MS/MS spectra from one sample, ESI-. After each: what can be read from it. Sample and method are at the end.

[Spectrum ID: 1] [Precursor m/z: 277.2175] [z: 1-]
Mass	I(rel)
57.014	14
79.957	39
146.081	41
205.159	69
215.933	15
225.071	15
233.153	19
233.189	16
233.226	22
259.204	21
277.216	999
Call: Ion C18H29O2-, likely [M-H]- of C18H30O2; structure open. RT = 696 s Energy setting: 35.
Annotated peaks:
  205.159 C14H21O- (C4H8O lost)
  233.153 C15H21O2- (C3H8 lost)
  233.189 C16H25O- (C2H4O lost)
  233.226 C17H29- (CO2 lost)
  259.204 C18H27O- (H2O lost)
  277.216 C18H29O2- precursor

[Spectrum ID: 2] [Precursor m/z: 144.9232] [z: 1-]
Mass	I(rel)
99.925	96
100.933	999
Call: Reads as inorganic or metal-containing ion. RT = 697 s Energy setting: 35.

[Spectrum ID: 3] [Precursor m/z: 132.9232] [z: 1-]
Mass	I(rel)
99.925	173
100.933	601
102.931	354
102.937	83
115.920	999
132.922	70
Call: Reads as inorganic or metal-containing ion. RT = 697 s Energy setting: 35.

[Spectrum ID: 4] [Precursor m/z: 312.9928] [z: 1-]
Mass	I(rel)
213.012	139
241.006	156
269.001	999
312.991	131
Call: Ion C14H5N2O5S-, likely [M-H]- of C14H6N2O5S; structure open. RT = 697 s Energy setting: 35.

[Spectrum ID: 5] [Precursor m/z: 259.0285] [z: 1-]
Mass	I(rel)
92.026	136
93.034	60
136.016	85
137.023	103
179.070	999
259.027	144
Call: [M-H]- of C10H12O6S, probably propyl 4-hydroxybenzoate sulfate, CCCOC(=O)c1ccc(OS(=O)(=O)O)cc1. RT = 698 s Energy setting: 35.
Annotated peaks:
  92.026 C6H4O-•
  93.034 C6H5O- (C4H6O5S lost)
  137.023 C7H5O3- (C3H6O3S lost)
  179.070 C10H11O3- (piece *Oc1ccc(C(=O)OCCC)cc1)
  259.027 C10H11O6S- precursor
Candidates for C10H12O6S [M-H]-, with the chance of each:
  propyl 4-hydroxybenzoate sulfate, CCCOC(=O)c1ccc(OS(=O)(=O)O)cc1 (76%)
  not listed (24%)

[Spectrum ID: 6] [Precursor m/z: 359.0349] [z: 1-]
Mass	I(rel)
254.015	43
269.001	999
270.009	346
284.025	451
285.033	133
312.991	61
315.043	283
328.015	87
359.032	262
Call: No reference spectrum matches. Candidate ion formulas, none certain: C16H11N2O6S- 0.89. Top candidate: [M-H]- of C16H12N2O6S. Under C16H11N2O6S-: fragments: 315.043 C15H11N2O4S-, 285.033 C14H9N2O3S-. Precursor loses CO2 to 315.043, C2H2O3 to 285.033. RT = 699 s Energy setting: 35.

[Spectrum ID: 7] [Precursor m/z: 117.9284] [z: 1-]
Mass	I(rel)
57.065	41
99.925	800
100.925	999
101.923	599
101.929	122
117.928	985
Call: Reads as inorganic or metal-containing ion. This scan alone may not settle the call. RT = 699 s Energy setting: 35.

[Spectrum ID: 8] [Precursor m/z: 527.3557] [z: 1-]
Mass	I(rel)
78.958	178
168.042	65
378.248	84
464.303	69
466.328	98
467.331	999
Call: The ion is C25H53NO8P-. The selected precursor is its M+1 isotope peak. RT = 699 s Energy setting: 35.

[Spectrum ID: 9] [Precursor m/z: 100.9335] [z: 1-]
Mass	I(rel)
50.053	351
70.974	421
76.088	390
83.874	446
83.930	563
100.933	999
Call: Reads as inorganic or metal-containing ion. RT = 700 s Energy setting: 35.

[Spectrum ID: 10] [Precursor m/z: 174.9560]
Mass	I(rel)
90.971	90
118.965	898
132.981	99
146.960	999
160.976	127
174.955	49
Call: Reads as calcium adduct ion (CaC3H3O6-). RT = 700 s Energy setting: 35.

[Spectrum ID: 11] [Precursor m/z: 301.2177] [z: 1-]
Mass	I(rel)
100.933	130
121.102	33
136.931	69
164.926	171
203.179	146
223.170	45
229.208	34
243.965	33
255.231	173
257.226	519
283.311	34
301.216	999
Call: A weak lead: FA 20:5, C20H30O2, [M-H]-. RT = 700 s Energy setting: 35.
Annotated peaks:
  121.102 C9H13- (C11H16O2 lost)
  203.179 C15H23- (C5H6O2 lost)
  223.170 C14H23O2- (C6H6 lost)
  257.226 C19H29- (CO2 lost)
  301.216 C20H29O2- precursor

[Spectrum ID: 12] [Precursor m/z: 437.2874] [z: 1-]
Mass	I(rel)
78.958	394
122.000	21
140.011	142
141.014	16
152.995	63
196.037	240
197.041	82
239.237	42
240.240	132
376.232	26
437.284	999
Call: The ion is C21H43NO6P-. Class: Glycerophospholipids. The selected precursor is its M+1 isotope peak. RT = 700 s Energy setting: 35.

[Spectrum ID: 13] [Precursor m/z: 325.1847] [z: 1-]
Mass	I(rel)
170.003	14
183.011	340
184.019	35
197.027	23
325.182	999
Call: [M-H]- of C18H30O3S; a weak lead is 4-dodecan-6-ylbenzenesulfonic acid, CCCCCCC(CCCCC)c1ccc(S(=O)(=O)O)cc1 or something close to it. RT = 700 s Energy setting: 35.
Annotated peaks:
  183.011 C8H7O3S- (C10H22 lost)
  184.019 C8H8O3S-•
  197.027 C9H9O3S- (C9H20 lost)
  325.182 C18H29O3S- precursor
Candidates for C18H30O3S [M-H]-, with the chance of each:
  4-dodecan-3-ylbenzenesulfonic acid, CCCCCCCCCC(CC)c1ccc(S(=O)(=O)O)cc1 (30%)
  4-dodecan-2-ylbenzenesulfonic acid, CCCCCCCCCCC(C)c1ccc(S(=O)(=O)O)cc1 (9%)
  4-dodecan-6-ylbenzenesulfonic acid, CCCCCCC(CCCCC)c1ccc(S(=O)(=O)O)cc1 (3%)
  4-(4,6,8-trimethylnonan-3-yl)benzenesulfonic acid, CCC(c1ccc(S(=O)(=O)O)cc1)C(C)CC(C)CC(C)C (3%)
  not listed (55%)

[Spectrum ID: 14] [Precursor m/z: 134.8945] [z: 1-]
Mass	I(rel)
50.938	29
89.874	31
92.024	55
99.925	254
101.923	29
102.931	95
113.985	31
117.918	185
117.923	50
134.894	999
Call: Reads as inorganic or metal-containing ion. RT = 701 s Energy setting: 35.

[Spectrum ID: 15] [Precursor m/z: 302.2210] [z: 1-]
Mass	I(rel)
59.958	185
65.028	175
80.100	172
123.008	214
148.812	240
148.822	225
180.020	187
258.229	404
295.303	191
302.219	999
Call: The ion is C20H29O2-. The selected precursor is its M+1 isotope peak. RT = 701 s Energy setting: 35.

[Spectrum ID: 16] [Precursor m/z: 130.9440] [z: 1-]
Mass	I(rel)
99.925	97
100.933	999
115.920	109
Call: Reads as inorganic or metal-containing ion. RT = 701 s Energy setting: 35.

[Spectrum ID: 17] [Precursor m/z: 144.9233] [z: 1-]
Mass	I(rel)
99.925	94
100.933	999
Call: Reads as inorganic or metal-containing ion. RT = 702 s Energy setting: 35.

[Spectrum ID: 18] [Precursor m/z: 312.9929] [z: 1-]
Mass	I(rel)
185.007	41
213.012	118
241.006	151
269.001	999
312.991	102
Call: Ion C14H5N2O5S-, likely [M-H]- of C14H6N2O5S; structure open. RT = 702 s Energy setting: 35.

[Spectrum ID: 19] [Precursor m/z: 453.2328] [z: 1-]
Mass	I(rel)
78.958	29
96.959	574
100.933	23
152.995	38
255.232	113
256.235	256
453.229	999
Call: Ion C24H37O6S-, likely [M-H]- of C24H38O6S; structure open. RT = 702 s Energy setting: 35.
Annotated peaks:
  96.959 HO4S-
  255.232 C16H31O2- (C8H6O4S lost)
  453.229 C24H37O6S- precursor
Candidates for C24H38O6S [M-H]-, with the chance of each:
  CC(=O)CC(C)C1CCC2C3CC(O)C4CC(OS(=O)(=O)O)CCC4(C)C3=CCC12C (12%)
  CC(C=CC(=O)O)C1CCC2C3CCC4CC(OS(=O)(=O)O)CCC4(C)C3CCC12C (in silico) (9%)
  CC(CCC(=O)O)C1CCC2C3C4CC5CC(CCC5(C)C3CCC12C)OS(=O)(=O)O4 (7%)
  not listed (72%)

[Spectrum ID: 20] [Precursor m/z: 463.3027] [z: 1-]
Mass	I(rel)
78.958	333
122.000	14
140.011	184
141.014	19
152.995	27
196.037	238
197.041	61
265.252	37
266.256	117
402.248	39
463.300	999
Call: The ion is C23H45NO6P-. Class: Glycerophospholipids. The selected precursor is its M+1 isotope peak. RT = 703 s Energy setting: 35.

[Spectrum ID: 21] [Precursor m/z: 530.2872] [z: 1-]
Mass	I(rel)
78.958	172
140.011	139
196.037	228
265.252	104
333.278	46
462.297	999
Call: Likely the lipid LPE O-18:2 (C23H46NO6P, [M-H+HCOONa]-). Another ion of the same compound would help confirm this. RT = 703 s Energy setting: 35.
Annotated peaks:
  78.958 O3P-
  265.252 C18H33O-
  333.278 C22H37O2- (C2H9NNaO6P lost)
  462.297 C23H45NO6P- (CHNaO2 lost)

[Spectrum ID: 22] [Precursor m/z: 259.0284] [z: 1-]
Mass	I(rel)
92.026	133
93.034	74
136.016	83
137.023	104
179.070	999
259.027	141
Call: [M-H]- of C10H12O6S, probably propyl 4-hydroxybenzoate sulfate, CCCOC(=O)c1ccc(OS(=O)(=O)O)cc1. RT = 704 s Energy setting: 35.
Annotated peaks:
  92.026 C6H4O-•
  93.034 C6H5O- (C4H6O5S lost)
  137.023 C7H5O3- (C3H6O3S lost)
  179.070 C10H11O3- (piece *Oc1ccc(C(=O)OCCC)cc1)
  259.027 C10H11O6S- precursor
Candidates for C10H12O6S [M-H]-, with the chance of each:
  propyl 4-hydroxybenzoate sulfate, CCCOC(=O)c1ccc(OS(=O)(=O)O)cc1 (76%)
  not listed (24%)

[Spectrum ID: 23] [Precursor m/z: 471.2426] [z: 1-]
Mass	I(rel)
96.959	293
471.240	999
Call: Best ion formula, uncertain: C24H39O7S-. Class: Steroids and steroid derivatives. RT = 704 s Energy setting: 35.
Annotated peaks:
  96.959 HO4S-
  471.240 C24H39O7S- precursor
Candidates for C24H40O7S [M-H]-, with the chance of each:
  Ursodeoxycholic acid 3-sulfate, CC(CCC(=O)O)C1CCC2C3C(O)CC4CC(OS(=O)(=O)O)CCC4(C)C3CCC12C (8%)
  CC(CCCOS(=O)(=O)O)C1CCCC2C1C(O)CC1C2C(O)CC2CC(=O)CCC21C (6%)
  CC(CCC(=O)O)C1CCC2C3CCC4CC(O)(OS(=O)(=O)O)CCC4(C)C3CCC12C (5%)
  Chenodeoxycholic acid sulfate, CC(CCC(=O)O)C1CCC2C3C(OS(=O)(=O)O)CC4CC(O)CCC4(C)C3CCC12C (5%)
  3-Ketopetromyzonol sulfate, CC(CCCOS(=O)(=O)O)C1CCC2C3C(O)CC4CC(=O)CCC4(C)C3CC(O)C12C (4%)
  not listed (72%)

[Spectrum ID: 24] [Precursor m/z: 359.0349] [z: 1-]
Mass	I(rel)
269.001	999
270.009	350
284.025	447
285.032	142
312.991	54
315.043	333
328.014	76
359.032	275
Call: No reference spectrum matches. Candidate ion formulas, none certain: C16H11N2O6S- 0.79. Top candidate: [M-H]- of C16H12N2O6S. Under C16H11N2O6S-: main product ions: 315.043 C15H11N2O4S-, 285.032 C14H9N2O3S-. Precursor loses CO2 to 315.043, C2H2O3 to 285.032. RT = 704 s Energy setting: 35.

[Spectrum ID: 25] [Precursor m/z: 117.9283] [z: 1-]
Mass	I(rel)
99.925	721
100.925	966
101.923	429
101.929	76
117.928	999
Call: Reads as inorganic or metal-containing ion. This scan alone may not settle the call. RT = 704 s Energy setting: 35.

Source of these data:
Organism: Homo sapiens
MS platform: Thermo Fusion Tribrid Orbitrap
Material: colon biopsy
Clinical group: non-IBD control
Treatment: none (non-IBD control)
Sample metadata: factor: Control; sample source: Biopsy; chromatography: Reversed phase; ACQUITY UPLC CSH C18 (100 x 1 mm, 1.7 um)
Dataset: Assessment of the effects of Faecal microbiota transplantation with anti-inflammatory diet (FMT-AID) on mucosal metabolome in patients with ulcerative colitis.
